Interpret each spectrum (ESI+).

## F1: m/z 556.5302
538.5197	100.0 C34H68NO3+ loss of H2O
87.0442	43.2 C4H7O2+
284.2946	39.8 C18H38NO+
60.0449	30.1 C2H6NO+
266.2842	25.7 C18H36N+
520.5091	25.0 C34H66NO2+ loss of 2 H2O
95.0856	23.8 C7H11+
81.0701	21.1 C6H9+
270.2790	20.3 C17H36NO+
83.0858	14.8 C6H11+
252.2686	13.0 C17H34N+
97.1013	12.9 C7H13+
69.0703	11.4 C5H9+
109.1014	11.0 C8H13+
67.0546	10.3 C5H7+
254.2477	8.2 C16H32NO+
556.5324	8.0 C34H70NO4+ (precursor)
59.0497	7.3 C3H7O+
70.0655	7.2 C4H8N+
539.5228	6.7
57.0704	6.7 C4H9+
326.3061	5.9 C20H40NO2+
55.0548	5.8 C4H7+
123.1171	5.3 C9H15+
254.2846	5.3 C17H36N+
71.0859	4.8 C5H11+
302.3047	4.6 C18H40NO2+
240.2685	4.5 C16H34N+
268.2636	4.1 C17H34NO+
111.1169	3.5
135.1171	3.3
121.1009	3.1
C34H70NO4+; most likely C34H69NO4 as [M+H]+. No structure assigned. Observed at 436 s.

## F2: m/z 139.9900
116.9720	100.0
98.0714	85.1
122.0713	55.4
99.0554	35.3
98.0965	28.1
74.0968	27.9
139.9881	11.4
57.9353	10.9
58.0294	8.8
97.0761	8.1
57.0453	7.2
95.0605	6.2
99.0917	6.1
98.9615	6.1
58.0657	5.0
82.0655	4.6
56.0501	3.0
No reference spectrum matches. No formula scored well. Observed at 436 s.

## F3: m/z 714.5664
414.3008	100.0 C26H40NO3+
339.2689	41.0 C24H35O+
76.0396	32.5 C2H6NO2+
215.1798	27.2 C16H23+
321.2579	22.2 C24H33+
59.0497	18.5 C3H7O+
201.1638	18.3 C15H21+
158.0814	18.0 C7H12NO3+
135.1170	17.9 C10H15+
211.1487	16.3 C16H19+
161.1331	16.2 C12H17+
229.1592	16.2 C16H21O+
147.1168	15.8 C11H15+
81.0701	15.2 C6H9+
149.1329	13.3 C11H17+
133.1008	12.6
95.0857	12.1 C7H11+
121.1013	11.9
415.3042	11.6
403.2469	11.4 C24H35O5+
107.0856	11.2 C8H11+
187.1473	10.8 C14H19+
109.1013	10.7 C8H13+
229.1950	9.9 C17H25+
203.1432	9.8 C14H19O+
159.1171	9.5 C12H15+
175.1483	9.2 C13H19+
119.0857	7.5 C9H11+
199.1478	7.4 C15H19+
243.2114	7.3 C18H27+
243.1739	7.0 C17H23O+
225.1643	7.0 C17H21+
105.0701	6.7 C8H9+
145.1012	6.6 C11H13+
125.0963	6.6 C8H13O+
203.1800	6.4 C15H23+
C44H76NO6+; most likely C44H75NO6 as [M+H]+. No structure assigned. Likely class: Steroids and steroid derivatives. Observed at 437 s.
Chance of each structure for C44H75NO6 [M+H]+: CCCCCCCCC=CCCCCCCCC(=O)OC1CCC2(C)C(CCC3C2CC(O)C2(C)C(C(C)CCC(=O)NCC(=O)O)CCC32)C1 (in silico) 0.12; CCCCCCCCC=CCCCCCCCC(=O)OC1CC2CC(O)CCC2(C)C2CCC3(C)C(C(C)CCC(=O)NCC(=O)O)CCC3C12 (in silico) 0.04; something else 0.84

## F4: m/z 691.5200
691.5244	100.0 C38H72N2NaO7+ (precursor)
59.0497	73.1 C3H7O+
57.0341	27.1 C3H5O+
117.0914	21.0 C6H13O2+
604.4882	16.6 C35H67NNaO5+ loss of C3H5NO2
128.0319	14.6 C3H7NNaO3+
449.2997	14.0 C23H42N2NaO5+
87.0442	12.8 C4H7O2+
115.0755	10.7 C6H11O2+
175.1330	10.1 C9H19O3+
109.1013	6.2 C8H13+
81.0702	5.8 C6H9+
99.0805	5.7 C6H11O+
157.1229	4.8 C9H17O2+
95.0856	4.7 C7H11+
435.2826	4.6 C22H40N2NaO5+
83.0856	4.2 C6H11+
93.0702	4.1 C7H9+
119.0852	3.5 C9H11+
416.3072	3.4
233.1739	3.1 C12H25O4+
370.4308	2.9
67.0545	2.8
349.7766	2.8
322.8449	2.6
112.0636	2.2
Ion formula probably C38H72N2NaO7+. This ion alone may not settle the call. Observed at 437 s.

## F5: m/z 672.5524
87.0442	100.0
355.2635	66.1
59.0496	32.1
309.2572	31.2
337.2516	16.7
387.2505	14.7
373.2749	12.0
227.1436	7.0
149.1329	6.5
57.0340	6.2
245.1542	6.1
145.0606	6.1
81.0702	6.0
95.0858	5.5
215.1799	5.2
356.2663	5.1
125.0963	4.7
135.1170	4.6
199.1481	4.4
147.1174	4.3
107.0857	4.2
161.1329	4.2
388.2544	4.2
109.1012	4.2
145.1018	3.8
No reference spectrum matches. Ranked ion formulas (unconfirmed): C37H74N3O7+, score 0.19. By mass alone: 149.1329 C11H17+, 145.0606 C5H9N2O3+, 95.0858 C7H11+, 87.0442 C4H7O2+, 81.0702 C6H9+, 59.0496 C3H7O+, 57.0340 C3H5O+. Observed at 438 s.

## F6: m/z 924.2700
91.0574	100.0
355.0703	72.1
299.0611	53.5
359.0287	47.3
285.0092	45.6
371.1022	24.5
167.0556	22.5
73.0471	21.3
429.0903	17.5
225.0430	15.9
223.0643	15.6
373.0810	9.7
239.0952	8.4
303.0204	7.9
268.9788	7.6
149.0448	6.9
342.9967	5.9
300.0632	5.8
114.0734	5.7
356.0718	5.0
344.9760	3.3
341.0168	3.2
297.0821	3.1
Reads as siloxane background ion. Observed at 439 s.

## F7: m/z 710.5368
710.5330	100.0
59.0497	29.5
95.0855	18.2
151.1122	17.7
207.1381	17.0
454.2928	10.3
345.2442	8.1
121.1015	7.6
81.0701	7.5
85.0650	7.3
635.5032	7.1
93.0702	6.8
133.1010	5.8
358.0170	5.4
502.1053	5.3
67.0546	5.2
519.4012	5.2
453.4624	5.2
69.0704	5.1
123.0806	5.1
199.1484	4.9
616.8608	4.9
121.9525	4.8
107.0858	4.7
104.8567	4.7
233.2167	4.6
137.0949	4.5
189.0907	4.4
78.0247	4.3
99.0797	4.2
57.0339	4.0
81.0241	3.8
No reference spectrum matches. Ranked ion formulas (unconfirmed): C44H72NO6+, score 0.50. Neutral losses: C2H5NO2 to 635.5032. By mass alone: 151.1122 C10H15O+, 107.0858 C8H11+, 95.0855 C7H11+, 93.0702 C7H9+, 81.0701 C6H9+, 69.0704 C5H9+, 67.0546 C5H7+, 59.0497 C3H7O+, 57.0339 C3H5O+. Observed at 439 s.

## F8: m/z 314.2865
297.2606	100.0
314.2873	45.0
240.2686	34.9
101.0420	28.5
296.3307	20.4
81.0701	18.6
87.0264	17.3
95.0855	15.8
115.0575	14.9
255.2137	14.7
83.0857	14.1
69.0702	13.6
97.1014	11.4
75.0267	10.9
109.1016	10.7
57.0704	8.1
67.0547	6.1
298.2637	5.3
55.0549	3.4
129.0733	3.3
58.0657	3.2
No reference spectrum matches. Ranked ion formulas (unconfirmed): C19H40NS+, score 0.24. Neutral losses: NH3 to 297.2606, C3H9N to 255.2137. By mass alone: 109.1016 C8H13+, 97.1014 C7H13+, 95.0855 C7H11+, 83.0857 C6H11+, 81.0701 C6H9+, 69.0702 C5H9+, 67.0547 C5H7+, 57.0704 C4H9+. Observed at 440 s.

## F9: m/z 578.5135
578.5140	100.0 C34H69NNaO4+ (precursor)
87.0442	40.1 C4H7O2+
59.0496	19.9 C3H7O+
81.0701	2.7 C6H9+
117.0912	2.6 C6H13O2+
123.1171	2.1 C9H15+
151.1115	1.9 C10H15O+
236.1342	1.8
57.0340	1.8 C3H5O+
109.1013	1.8 C8H13+
95.0859	1.7 C7H11+
57.0706	1.6 C4H9+
164.9211	1.5
259.0280	1.4
79.0547	1.3
125.0958	1.3
A weak lead: Cer 34:0;O3, C34H69NO4, [M+Na]+. This ion alone may not settle the call. Observed at 440 s.

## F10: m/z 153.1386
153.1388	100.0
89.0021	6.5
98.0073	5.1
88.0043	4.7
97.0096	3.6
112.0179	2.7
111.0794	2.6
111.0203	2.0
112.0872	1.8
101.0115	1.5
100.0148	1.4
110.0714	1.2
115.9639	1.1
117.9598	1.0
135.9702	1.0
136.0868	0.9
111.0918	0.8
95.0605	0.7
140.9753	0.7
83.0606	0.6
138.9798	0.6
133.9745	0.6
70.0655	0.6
Ion formula probably C9H17N2+. This ion alone may not settle the call. Observed at 440 s.

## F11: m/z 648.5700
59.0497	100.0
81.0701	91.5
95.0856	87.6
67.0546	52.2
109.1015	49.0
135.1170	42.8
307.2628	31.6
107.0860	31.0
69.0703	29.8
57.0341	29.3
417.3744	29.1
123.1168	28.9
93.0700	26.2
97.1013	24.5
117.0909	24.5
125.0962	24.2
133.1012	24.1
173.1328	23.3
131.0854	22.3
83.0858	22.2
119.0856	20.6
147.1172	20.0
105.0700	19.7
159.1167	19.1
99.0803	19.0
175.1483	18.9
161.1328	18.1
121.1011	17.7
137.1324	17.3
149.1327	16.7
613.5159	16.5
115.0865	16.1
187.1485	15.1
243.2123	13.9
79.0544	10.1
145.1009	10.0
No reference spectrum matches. Ranked ion formulas (unconfirmed): C44H74NO2+, score 0.64. If right, neutral C44H70O2, [M+NH4]+. Under C44H74NO2+: fragments: 417.3744 C28H49O2+, 307.2628 C20H35O2+, 243.2123 C18H27+, 187.1485 C14H19+, 175.1483 C13H19+, 173.1328 C13H17+, 161.1328 C12H17+, 159.1167 C12H15+, 149.1327 C11H17+, 147.1172 C11H15+, 145.1009 C11H13+, 137.1324 C10H17+, 135.1170 C10H15+, 131.0854 C10H11+, 125.0962 C8H13O+, 123.1168 C9H15+, 119.0856 C9H11+, 117.0909 C6H13O2+, 109.1015 C8H13+, 107.0860 C8H11+, 105.0700 C8H9+, 99.0803 C6H11O+, 97.1013 C7H13+, 95.0856 C7H11+, 93.0700 C7H9+, 83.0858 C6H11+, 81.0701 C6H9+, 79.0544 C6H7+, 69.0703 C5H9+, 67.0546 C5H7+, 59.0497 C3H7O+, 57.0341 C3H5O+. Observed at 441 s.

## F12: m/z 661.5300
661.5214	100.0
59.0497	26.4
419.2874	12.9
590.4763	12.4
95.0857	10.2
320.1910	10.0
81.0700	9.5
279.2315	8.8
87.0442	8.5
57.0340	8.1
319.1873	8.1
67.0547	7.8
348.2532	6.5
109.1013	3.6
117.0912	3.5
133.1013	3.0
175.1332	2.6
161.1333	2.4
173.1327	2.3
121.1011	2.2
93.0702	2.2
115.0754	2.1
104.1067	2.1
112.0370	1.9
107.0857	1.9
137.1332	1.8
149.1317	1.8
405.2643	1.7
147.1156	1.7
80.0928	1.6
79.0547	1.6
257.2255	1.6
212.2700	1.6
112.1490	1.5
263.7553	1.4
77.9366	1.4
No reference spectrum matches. No formula scored well. By mass alone: 173.1327 C13H17+, 161.1333 C12H17+, 137.1332 C10H17+, 109.1013 C8H13+, 107.0857 C8H11+, 104.1067 C5H14NO+, 95.0857 C7H11+, 93.0702 C7H9+, 87.0442 C4H7O2+, 81.0700 C6H9+, 79.0547 C6H7+, 67.0547 C5H7+, 59.0497 C3H7O+, 57.0340 C3H5O+. Observed at 442 s.

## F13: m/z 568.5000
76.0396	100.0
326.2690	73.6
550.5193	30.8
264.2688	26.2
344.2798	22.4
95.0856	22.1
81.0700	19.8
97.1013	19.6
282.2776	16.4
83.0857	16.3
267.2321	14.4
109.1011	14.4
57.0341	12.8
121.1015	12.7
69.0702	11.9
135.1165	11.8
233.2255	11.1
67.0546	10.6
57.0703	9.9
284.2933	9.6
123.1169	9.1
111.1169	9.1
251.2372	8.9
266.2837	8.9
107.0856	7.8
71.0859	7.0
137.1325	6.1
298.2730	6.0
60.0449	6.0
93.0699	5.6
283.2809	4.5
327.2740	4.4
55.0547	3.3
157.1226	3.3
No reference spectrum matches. No formula scored well. By mass alone: 137.1325 C10H17+, 135.1165 C10H15+, 123.1169 C9H15+, 111.1169 C8H15+, 109.1011 C8H13+, 107.0856 C8H11+, 97.1013 C7H13+, 95.0856 C7H11+, 93.0699 C7H9+, 83.0857 C6H11+, 81.0700 C6H9+, 76.0396 C2H6NO2+, 71.0859 C5H11+, 69.0702 C5H9+, 67.0546 C5H7+, 60.0449 C2H6NO+, 57.0703 C4H9+, 57.0341 C3H5O+. Observed at 443 s.

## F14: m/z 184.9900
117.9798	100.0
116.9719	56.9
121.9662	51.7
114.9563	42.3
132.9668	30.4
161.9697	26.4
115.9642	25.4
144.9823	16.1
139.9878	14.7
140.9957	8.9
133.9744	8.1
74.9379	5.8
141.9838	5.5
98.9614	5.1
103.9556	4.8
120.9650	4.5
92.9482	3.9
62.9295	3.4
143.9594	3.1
Reads as inorganic or metal-containing ion. Observed at 443 s.

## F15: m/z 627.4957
627.4960	100.0 C38H68NaO5+ (precursor)
349.2716	65.3 C20H38NaO3+
347.2563	43.2
321.2399	42.9 C18H34NaO3+
151.1119	25.8 C10H15O+
329.2453	16.8 C20H34NaO2+
319.2244	11.4 C18H32NaO3+
371.2572	10.9 C22H36NaO3+
179.1069	10.1 C11H15O2+
81.0701	9.7 C6H9+
57.0340	8.5 C3H5O+
59.0497	7.7 C3H7O+
261.1855	7.5 C17H25O2+
133.1011	6.7
95.0856	6.5 C7H11+
355.0709	6.2
279.1957	5.3 C17H27O3+
91.0574	5.3
93.0701	5.3 C7H9+
107.0856	5.2 C8H11+
225.1648	4.8 C17H21+
243.1754	4.8 C17H23O+
123.0804	4.7 C8H11O+
315.1562	4.7 C17H24NaO4+
145.1013	4.3 C11H13+
350.2754	4.2
87.0441	4.0 C4H7O2+
121.1011	3.9
123.1170	2.5
67.0547	2.4
97.1011	2.3
345.2402	2.3
119.0853	2.3
109.1014	2.3
109.0647	2.2
348.2608	2.2
C38H68NaO5+; most likely C38H68O5 as [M+Na]+. No structure assigned. Observed at 444 s.

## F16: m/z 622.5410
95.0856	100.0 C7H11+
81.0701	83.8 C6H9+
67.0547	45.6 C5H7+
109.1013	35.7 C8H13+
307.2627	35.5 C20H35O2+
279.2310	32.4 C18H31O2+
123.1167	31.8 C9H15+
59.0497	21.5 C3H7O+
87.0442	20.4 C4H7O2+
93.0700	19.4 C7H9+
243.2105	18.1 C18H27+
121.1014	18.0
137.1323	18.0 C10H17+
261.2209	17.6 C18H29O+
69.0703	17.4 C5H9+
135.1173	16.4 C10H15+
83.0858	14.8 C6H11+
149.1326	14.5 C11H17+
107.0855	14.5 C8H11+
97.1013	14.0 C7H13+
133.1012	12.7
173.1329	12.4 C13H17+
131.0858	11.3 C10H11+
163.1479	11.0 C12H19+
119.0856	10.8 C9H11+
151.1481	10.3 C11H19+
161.1327	9.8 C12H17+
97.0648	9.1 C6H9O+
587.5048	8.6 C38H67O4+ loss of H2O + NH3
147.1170	8.4 C11H15+
447.3462	8.3
79.0545	8.0 C6H7+
177.1636	7.9 C13H21+
159.1173	7.7 C12H15+
245.2258	7.1 C18H29+
123.0805	4.7 C8H11O+
Ion formula probably C38H72NO5+. Observed at 445 s.

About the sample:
Instrument: Q Exactive
Method: C18 positive ESI, Q Exactive
Run type: blank
Project: Amerindians UrbanizationGradient
Keywords: feces, urine, skin, urban
